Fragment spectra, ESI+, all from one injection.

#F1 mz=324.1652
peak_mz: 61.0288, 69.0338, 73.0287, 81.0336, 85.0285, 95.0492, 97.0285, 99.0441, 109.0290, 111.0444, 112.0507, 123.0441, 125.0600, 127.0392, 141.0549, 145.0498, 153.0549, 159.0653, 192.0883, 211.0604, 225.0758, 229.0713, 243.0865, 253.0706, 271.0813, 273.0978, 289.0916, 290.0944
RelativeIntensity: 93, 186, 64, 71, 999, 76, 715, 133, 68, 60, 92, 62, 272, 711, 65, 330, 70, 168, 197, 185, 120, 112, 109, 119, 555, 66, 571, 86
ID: Best ion formula, uncertain: C13H26NO8+. Retention 0.3 min.
Fragment ions: 61.0288 C2H5O2+; 69.0338 C4H5O+; 73.0287 C3H5O2+; 81.0336 C5H5O+; 85.0285 C4H5O2+; 95.0492 C6H7O+; 97.0285 C5H5O2+; 99.0441 C5H7O2+; 109.0290 C6H5O2+; 111.0444 C6H7O2+; 123.0441 C7H7O2+; 125.0600 C7H9O2+; 127.0392 C6H7O3+; 141.0549 C7H9O3+; 145.0498 C6H9O4+; 153.0549 C8H9O3+; 159.0653 C7H11O4+; 211.0604 C10H11O5+; 225.0758 C11H13O5+; 229.0713 C10H13O6+; 243.0865 C11H15O6+

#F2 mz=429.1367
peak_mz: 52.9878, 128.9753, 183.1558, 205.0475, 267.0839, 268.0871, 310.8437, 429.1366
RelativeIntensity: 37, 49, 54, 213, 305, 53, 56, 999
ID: Best ion formula, uncertain: C17H26NaO11+. A better scan would help confirm this. Retention 0.3 min.
Fragment ions: 205.0475 C9H10NaO4+; 267.0839 C11H16NaO6+; 429.1366 precursor

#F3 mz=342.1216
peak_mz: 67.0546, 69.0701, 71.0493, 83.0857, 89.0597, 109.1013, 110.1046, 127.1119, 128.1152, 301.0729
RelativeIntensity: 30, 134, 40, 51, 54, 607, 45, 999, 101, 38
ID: C12H24NO8S+; most likely C12H20O8S as [M+NH4]+. No structure assigned. Another ion of the same compound would help confirm this. Retention 2.4 min.
Fragment ions: 69.0701 C5H9+; 83.0857 C6H11+; 89.0597 C4H9O2+; 109.1013 C8H13+; 127.1119 C8H15O+

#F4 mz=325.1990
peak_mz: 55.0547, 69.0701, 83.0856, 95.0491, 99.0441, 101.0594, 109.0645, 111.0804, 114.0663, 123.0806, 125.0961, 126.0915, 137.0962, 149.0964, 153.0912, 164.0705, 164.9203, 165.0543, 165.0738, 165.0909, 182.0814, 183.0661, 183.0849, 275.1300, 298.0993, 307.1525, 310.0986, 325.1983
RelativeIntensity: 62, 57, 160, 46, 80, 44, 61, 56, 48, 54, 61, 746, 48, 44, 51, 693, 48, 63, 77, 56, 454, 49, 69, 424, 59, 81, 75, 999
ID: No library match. No formula scored well. By mass alone: 126.0915 C7H12NO+, 125.0961 C8H13O+, 123.0806 C8H11O+, 114.0663 C4H8N3O+, 111.0804 C7H11O+, 109.0645 C7H9O+, 101.0594 C5H9O2+, 99.0441 C5H7O2+, 95.0491 C6H7O+, 83.0856 C6H11+, 69.0701 C5H9+, 55.0547 C4H7+. Retention 2.7 min.

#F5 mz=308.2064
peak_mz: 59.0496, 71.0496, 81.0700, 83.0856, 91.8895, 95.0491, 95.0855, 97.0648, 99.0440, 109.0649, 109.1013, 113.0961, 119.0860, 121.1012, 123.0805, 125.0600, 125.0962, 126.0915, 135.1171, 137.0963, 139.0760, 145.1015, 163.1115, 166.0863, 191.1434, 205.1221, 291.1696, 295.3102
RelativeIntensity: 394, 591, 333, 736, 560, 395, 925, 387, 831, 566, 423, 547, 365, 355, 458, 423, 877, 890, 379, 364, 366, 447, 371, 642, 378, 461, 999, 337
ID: Best ion formula, uncertain: C14H30NO6+. A better scan would help confirm this. Retention 2.9 min.
Fragment ions: 59.0496 C3H7O+; 71.0496 C4H7O+; 81.0700 C6H9+; 83.0856 C6H11+; 95.0491 C6H7O+; 95.0855 C7H11+; 97.0648 C6H9O+; 99.0440 C5H7O2+; 109.0649 C7H9O+; 109.1013 C8H13+; 113.0961 C7H13O+; 119.0860 C9H11+; 121.1012 C9H13+; 123.0805 C8H11O+; 125.0600 C7H9O2+; 125.0962 C8H13O+; 126.0915 C7H12NO+; 135.1171 C10H15+; 137.0963 C9H13O+; 139.0760 C8H11O2+; 145.1015 C11H13+; 163.1115 C11H15O+; 166.0863 C9H12NO2+; 191.1434 C13H19O+; 205.1221 C13H17O2+

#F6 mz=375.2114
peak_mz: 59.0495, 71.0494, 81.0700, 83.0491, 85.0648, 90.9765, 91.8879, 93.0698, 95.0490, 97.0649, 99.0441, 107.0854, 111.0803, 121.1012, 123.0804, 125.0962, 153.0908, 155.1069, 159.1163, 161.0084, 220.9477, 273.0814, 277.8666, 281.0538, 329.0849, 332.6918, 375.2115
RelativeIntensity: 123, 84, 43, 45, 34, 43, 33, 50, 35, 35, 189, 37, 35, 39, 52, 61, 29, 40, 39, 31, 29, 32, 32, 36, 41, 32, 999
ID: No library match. No formula scored well. By mass alone: 155.1069 C9H15O2+, 125.0962 C8H13O+, 123.0804 C8H11O+, 121.1012 C9H13+, 111.0803 C7H11O+, 107.0854 C8H11+, 99.0441 C5H7O2+, 97.0649 C6H9O+, 95.0490 C6H7O+, 93.0698 C7H9+, 85.0648 C5H9O+, 83.0491 C5H7O+, 81.0700 C6H9+, 71.0494 C4H7O+, 59.0495 C3H7O+. Retention 3.9 min.

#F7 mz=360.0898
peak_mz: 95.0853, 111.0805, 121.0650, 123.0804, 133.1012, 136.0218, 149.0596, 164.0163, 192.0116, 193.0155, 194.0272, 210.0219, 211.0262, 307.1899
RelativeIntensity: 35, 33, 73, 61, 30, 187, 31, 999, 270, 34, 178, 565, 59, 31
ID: Tentatively COc1ccc(C2Sc3ccccc3N(CC(=O)O)C(=O)C2O)cc1 (C18H17NO5S, [M+H]+). Likely class: Benzothiazepines. Retention 4.1 min.
Ranked candidates for C18H17NO5S [M+H]+: COc1ccc(C2Sc3ccccc3N(CC(=O)O)C(=O)C2O)cc1 (0.66); something else (0.34)
Fragment ions: 121.0650 C8H9O+; 123.0804 C8H11O+; 136.0218 C7H6NS+; 164.0163 C8H6NOS+; 192.0116 C9H6NO2S+; 194.0272 C9H8NO2S+; 210.0219 C9H8NO3S+

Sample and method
Sample origin: Homo sapiens
Acquired on: Q Exactive
Study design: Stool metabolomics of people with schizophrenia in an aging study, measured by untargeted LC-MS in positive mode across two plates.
Sample: material: stool; clinical group: schizophrenia; method: positive mode, Q Exactive
Data set: Schizophrenia and aging study
